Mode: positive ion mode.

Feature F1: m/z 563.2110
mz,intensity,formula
203.0524,19,C6H12NaO6+
204.0765,15,C10H13NaO3+•
302.9230,6,
353.1370,9,C19H22NaO5+
563.2097,100,precursor
Assignment: Tentative composition C26H36NaO12+. Retention 2.7 min.

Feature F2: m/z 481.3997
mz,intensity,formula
79.0544,2,C6H7+
81.0699,7,C6H9+
84.0808,6,C5H10N+ tetrahydropyridinium (piperidine type)
89.0597,2,
95.0852,2,C7H11+
123.1168,10,C9H15+
123.8503,2,
137.0600,3,C8H9O2+
140.1435,38,C9H18N+ from *C1CC(C)(C)NC(C)(C)C1
167.0686,2,
255.2773,2,
263.3276,2,
265.1039,2,
342.2647,13,C19H36NO4+ from *OC(=O)CCCCCCCCC(=O)OC1CC(C)(C)NC(C)(C)C1
358.9232,2,
426.7439,2,
427.2423,2,
481.3994,100,precursor
Assignment: Likely Bis(2,2,6,6-tetramethyl-4-piperidyl)sebacate, CC1(C)CC(OC(=O)CCCCCCCCC(=O)OC2CC(C)(C)NC(C)(C)C2)CC(C)(C)N1 (C28H52N2O4, [M+H]+). Class: Fatty Acyls. Retention 3.6 min.
Structure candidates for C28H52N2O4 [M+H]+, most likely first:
Bis(2,2,6,6-tetramethyl-4-piperidyl)sebacate, CC1(C)CC(OC(=O)CCCCCCCCC(=O)OC2CC(C)(C)NC(C)(C)C2)CC(C)(C)N1: 79%
something else: 21%

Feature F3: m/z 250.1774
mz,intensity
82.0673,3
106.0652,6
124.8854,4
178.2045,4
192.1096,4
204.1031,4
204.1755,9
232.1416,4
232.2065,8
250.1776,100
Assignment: The ion is C13H25NNaO2+. Another ion of the same compound would help confirm this. Retention 4.5 min.

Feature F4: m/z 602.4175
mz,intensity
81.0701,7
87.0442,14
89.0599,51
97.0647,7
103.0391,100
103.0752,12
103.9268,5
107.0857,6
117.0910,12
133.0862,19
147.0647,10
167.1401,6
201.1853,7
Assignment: Candidate ion formulas, none certain: C32H61NO7P+ (score 0.40, explains 84%). Small ions: 133.0862 C6H13O3+, 117.0910 C6H13O2+, 107.0857 C8H11+, 103.0752 C5H11O2+, 103.0391 C4H7O3+, 97.0647 C6H9O+, 89.0599 C4H9O2+, 87.0442 C4H7O2+, 81.0701 C6H9+. Retention 5.3 min.

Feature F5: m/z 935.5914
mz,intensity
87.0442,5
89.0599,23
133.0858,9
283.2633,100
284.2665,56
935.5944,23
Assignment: Small ions: 133.0858 C6H13O3+, 89.0599 C4H9O2+, 87.0442 C4H7O2+. Retention 7.3 min.

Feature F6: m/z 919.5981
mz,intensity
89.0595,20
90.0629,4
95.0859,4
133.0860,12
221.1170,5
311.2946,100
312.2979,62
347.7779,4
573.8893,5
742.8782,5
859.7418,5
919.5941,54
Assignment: Small ions: 133.0860 C6H13O3+, 89.0595 C4H9O2+. Retention 7.9 min.

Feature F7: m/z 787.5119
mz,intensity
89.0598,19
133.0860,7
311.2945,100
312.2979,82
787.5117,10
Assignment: Small ions: 133.0860 C6H13O3+, 89.0598 C4H9O2+. Retention 8.0 min.

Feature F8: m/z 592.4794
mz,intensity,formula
171.1375,12,C10H19O2+
199.1693,92,C12H23O2+
227.2006,100,C14H27O2+
255.2319,15,C16H31O2+
Assignment: Likely formula C32H62O8 ([M+NH4]+, ion C32H66NO8+). A better scan would help confirm this. Retention 8.6 min.
Structure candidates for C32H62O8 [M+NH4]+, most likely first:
CCCCCCCCCCCCCC(=O)OCCOCCOCCOCCOCCOC(=O)CCCCCCC (in silico): 16%
CCCCCCCCCCCC(=O)OCCOCCOCCOCCOCCOC(=O)CCCCCCCCC: 3%
something else: 81%

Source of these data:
Species named by the depositors: Homo sapiens
Acquired on: Q Exactive
Study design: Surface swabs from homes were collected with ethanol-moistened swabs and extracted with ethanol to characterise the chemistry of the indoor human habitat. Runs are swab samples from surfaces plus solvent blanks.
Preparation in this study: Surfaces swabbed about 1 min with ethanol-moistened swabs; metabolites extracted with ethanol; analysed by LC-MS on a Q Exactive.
Setting: house
Material: surface swab
Extract: ethanol
Title: Homechem LCMS data
Tags: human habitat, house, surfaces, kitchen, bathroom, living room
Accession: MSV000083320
